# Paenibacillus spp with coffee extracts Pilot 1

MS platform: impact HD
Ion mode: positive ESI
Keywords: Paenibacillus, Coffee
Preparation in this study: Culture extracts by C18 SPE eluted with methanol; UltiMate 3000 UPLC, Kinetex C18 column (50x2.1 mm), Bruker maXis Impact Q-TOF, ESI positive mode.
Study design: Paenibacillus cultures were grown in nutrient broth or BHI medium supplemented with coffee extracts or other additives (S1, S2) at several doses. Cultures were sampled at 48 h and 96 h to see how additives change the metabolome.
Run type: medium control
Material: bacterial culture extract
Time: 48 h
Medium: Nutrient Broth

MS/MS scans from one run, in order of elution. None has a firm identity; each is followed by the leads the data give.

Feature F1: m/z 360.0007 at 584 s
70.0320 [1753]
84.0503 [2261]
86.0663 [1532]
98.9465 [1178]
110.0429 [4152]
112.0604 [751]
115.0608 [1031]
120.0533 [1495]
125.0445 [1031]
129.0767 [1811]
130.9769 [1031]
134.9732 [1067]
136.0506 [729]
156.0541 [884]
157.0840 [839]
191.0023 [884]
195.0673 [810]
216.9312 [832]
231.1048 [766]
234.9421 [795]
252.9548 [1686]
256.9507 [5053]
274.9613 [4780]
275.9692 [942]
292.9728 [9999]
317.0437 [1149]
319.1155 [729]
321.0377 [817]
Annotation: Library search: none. No confident formula.

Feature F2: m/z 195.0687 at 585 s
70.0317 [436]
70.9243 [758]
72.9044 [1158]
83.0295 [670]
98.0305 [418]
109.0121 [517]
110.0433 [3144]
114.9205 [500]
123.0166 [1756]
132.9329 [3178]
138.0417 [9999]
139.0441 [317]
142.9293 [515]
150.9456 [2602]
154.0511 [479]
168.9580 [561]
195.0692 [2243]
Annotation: Reads as inorganic or metal-containing ion. A better scan would help confirm this.

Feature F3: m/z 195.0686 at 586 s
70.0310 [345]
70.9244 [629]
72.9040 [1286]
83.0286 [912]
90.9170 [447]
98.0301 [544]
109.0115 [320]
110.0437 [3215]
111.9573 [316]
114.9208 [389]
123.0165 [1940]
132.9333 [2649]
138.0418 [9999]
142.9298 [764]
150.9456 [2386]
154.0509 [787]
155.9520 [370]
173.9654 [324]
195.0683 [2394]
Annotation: Reads as inorganic or metal-containing ion. A better scan would help confirm this.

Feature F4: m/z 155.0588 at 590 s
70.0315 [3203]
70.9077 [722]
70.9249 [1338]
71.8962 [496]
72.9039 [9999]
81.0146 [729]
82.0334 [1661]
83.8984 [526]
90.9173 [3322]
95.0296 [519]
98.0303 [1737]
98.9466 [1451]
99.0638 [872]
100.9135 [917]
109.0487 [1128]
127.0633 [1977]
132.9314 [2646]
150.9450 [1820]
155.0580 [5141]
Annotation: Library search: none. No confident formula. Losses from the precursor: CO to 127.0633.
